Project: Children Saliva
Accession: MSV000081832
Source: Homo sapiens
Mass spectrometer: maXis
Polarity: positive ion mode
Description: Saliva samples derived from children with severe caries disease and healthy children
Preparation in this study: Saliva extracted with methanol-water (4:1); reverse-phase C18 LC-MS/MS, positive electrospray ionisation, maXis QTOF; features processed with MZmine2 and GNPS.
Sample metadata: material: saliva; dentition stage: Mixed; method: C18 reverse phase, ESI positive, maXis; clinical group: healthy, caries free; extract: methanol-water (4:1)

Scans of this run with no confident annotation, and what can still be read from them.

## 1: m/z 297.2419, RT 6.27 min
95.0853:19[C7H11+] 107.0866:11[C8H11+] 109.0729:2 109.1015:21[C8H13+] 110.1089:15 111.9166:3 125.0977:23 138.0933:11 151.1079:10 155.1448:16 169.1229:22[C10H17O2+] 170.1262:15 175.1504:11 219.2091:14[C16H27+] 223.1685:11[C14H23O2+] 237.1496:11 237.1842:11[C15H25O2+] 253.2508:16[C17H33O+] 254.0487:11 261.2164:9 275.2599:16 276.1560:14 279.2328:100[C18H31O2+] 280.2374:13 295.2600:11 297.2431:12[C18H33O3+ (precursor)]
Result: Likely formula C18H32O3 ([M+H]+, ion C18H33O3+).

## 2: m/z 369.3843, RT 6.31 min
157.0296:2 179.1792:8[C13H23+] 181.0355:6 224.8760:6 253.7341:2 290.0796:6 308.1912:6 321.9850:3 322.0609:9 324.3278:64[C21H42NO+] 325.1611:8 325.3306:10 331.3015:4 343.2147:4 367.2480:8 369.3840:100[C23H49N2O+ (precursor)]
Result: Likely formula C23H48N2O ([M+H]+, ion C23H49N2O+).
Possible structures for C23H48N2O [M+H]+ (probability): Stearamidopropyl dimethylamine, CCCCCCCCCCCCCCCCCC(=O)NCCCN(C)C: 0.30; N-[3-(dimethylamino)propyl]-16-methylheptadecanamide, CC(C)CCCCCCCCCCCCCCC(=O)NCCCN(C)C: 0.28; N-[1-(dimethylamino)propan-2-yl]octadecanamide, CCCCCCCCCCCCCCCCCC(=O)NC(C)CN(C)C: 0.04; something else: 0.38

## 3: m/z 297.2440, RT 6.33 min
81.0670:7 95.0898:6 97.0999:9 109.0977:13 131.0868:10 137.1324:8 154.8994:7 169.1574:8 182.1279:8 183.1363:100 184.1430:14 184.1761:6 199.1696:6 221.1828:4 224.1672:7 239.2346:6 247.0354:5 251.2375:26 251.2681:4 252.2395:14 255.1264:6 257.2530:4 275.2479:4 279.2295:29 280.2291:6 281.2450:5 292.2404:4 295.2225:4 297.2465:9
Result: Ion formula C18H33O3+; adduct and structure open. A better scan would help confirm this.

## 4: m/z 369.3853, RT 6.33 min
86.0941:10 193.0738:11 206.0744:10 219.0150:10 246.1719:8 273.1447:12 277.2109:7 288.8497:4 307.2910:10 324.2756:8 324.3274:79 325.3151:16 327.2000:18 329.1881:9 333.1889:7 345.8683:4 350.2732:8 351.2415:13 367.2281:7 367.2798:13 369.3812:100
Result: Best ion formula, uncertain: C23H49N2O+.

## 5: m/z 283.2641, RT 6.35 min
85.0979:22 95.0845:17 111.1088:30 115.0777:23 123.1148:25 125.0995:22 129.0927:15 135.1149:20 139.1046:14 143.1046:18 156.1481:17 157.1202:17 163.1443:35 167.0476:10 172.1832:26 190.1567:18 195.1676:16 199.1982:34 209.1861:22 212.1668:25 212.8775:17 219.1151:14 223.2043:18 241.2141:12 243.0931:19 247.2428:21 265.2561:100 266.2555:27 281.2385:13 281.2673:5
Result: Likely formula C18H34O2 ([M+H]+, ion C18H35O2+). Much of the strong signal is not assigned to this ion.

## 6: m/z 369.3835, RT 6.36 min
161.0790:12 172.9490:9 175.0216:7 211.0581:16 227.1297:8 227.1790:19 251.2373:6 266.9615:8 268.0495:11 284.8596:5 301.0566:8 311.2596:9 312.1899:8 313.1789:7 324.3272:100[C21H42NO+] 325.3306:7 327.2514:11 346.2230:9 352.0163:8 367.2177:10 367.2708:15 369.3855:76[C23H49N2O+ (precursor)]
Result: Best ion formula, uncertain: C23H49N2O+.
Possible structures for C23H48N2O [M+H]+ (probability): Stearamidopropyl dimethylamine, CCCCCCCCCCCCCCCCCC(=O)NCCCN(C)C: 0.30; N-[3-(dimethylamino)propyl]-16-methylheptadecanamide, CC(C)CCCCCCCCCCCCCCC(=O)NCCCN(C)C: 0.11; something else: 0.59

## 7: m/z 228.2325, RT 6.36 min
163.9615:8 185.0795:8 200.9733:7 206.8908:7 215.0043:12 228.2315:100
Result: Ion formula C14H30NO+; adduct and structure open. A better scan would help confirm this.

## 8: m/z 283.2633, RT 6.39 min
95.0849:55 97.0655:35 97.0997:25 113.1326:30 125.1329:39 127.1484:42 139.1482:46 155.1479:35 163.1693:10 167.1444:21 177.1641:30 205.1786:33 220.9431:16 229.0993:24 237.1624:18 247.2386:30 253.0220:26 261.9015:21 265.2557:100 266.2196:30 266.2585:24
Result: Ion formula C18H35O2+; adduct and structure open.

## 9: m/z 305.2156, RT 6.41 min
99.1172:68[C7H15+] 100.1224:9 113.1318:14[C8H17+] 119.0146:83 127.1491:5[C9H19+] 137.0259:37[C4H9O3S+] 169.1915:37 211.2081:13 241.2175:100[C15H29O2+] 241.2686:11 242.2247:23 248.2331:8 263.0504:14 264.2624:6 274.1932:14 282.2372:16 302.9438:9 305.2164:92[C16H33O3S+ (precursor)]
Result: Likely formula C16H32O3S ([M+H]+, ion C16H33O3S+). A better scan would help confirm this.

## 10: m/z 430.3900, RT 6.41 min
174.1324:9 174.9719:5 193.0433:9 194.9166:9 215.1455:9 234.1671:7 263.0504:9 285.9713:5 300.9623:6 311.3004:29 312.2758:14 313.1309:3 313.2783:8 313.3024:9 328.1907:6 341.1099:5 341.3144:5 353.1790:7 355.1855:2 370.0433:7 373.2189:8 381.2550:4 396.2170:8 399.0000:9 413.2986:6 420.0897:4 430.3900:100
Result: Best ion formula, uncertain: C25H52NO4+.

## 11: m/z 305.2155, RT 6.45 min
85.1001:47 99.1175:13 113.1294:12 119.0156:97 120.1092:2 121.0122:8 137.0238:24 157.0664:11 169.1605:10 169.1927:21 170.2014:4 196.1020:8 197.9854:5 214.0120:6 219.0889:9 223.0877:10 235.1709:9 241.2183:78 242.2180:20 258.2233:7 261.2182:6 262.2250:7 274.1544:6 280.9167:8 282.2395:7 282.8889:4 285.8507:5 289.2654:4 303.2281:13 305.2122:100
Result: Ion formula C16H33O3S+; adduct and structure open. A better scan would help confirm this.

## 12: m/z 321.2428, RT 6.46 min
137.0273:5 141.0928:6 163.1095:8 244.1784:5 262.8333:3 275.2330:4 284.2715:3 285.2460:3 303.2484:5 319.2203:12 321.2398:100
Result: Best ion formula, uncertain: C18H34NaO3+. Another ion of the same compound would help confirm this.

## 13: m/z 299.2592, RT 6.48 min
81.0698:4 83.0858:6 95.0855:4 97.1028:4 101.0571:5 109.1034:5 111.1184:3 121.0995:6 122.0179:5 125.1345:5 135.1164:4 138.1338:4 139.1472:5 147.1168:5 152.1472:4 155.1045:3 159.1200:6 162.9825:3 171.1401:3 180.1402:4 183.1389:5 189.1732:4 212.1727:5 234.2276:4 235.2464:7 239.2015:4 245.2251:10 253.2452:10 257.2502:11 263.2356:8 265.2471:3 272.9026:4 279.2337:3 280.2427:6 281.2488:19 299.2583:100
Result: Ion formula C18H35O3+; adduct and structure open.

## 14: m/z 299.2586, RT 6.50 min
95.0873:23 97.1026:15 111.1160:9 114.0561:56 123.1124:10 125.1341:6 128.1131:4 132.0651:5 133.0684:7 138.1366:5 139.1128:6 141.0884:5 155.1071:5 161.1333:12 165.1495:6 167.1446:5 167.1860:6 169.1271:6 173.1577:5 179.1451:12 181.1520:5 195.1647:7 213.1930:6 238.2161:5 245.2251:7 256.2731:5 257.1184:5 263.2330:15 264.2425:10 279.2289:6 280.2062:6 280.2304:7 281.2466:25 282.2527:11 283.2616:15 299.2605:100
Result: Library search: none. No confident formula. Precursor loses H2O to 281.2466, 3 H2O to 245.2251. Small ions: 155.1071 C9H15O2+, 111.1160 C8H15+.

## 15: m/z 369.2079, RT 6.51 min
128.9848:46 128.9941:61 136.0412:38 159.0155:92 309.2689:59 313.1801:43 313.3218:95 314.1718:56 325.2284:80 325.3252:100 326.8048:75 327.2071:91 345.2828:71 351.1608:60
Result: Best ion formula, uncertain: C18H34NaO4S+. Another ion of the same compound would help confirm this. Much of the strong signal is not assigned to this ion.
